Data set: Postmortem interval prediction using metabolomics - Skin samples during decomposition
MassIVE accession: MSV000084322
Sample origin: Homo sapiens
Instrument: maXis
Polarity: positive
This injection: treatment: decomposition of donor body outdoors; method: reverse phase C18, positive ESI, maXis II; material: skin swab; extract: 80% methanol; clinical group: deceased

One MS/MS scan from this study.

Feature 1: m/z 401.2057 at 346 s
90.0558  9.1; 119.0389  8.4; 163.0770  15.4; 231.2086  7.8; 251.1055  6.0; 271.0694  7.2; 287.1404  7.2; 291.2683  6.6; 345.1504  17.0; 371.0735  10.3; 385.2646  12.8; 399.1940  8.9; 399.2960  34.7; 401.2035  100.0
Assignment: Tentative composition C22H29N2O5+. Another ion of the same compound would help confirm this.
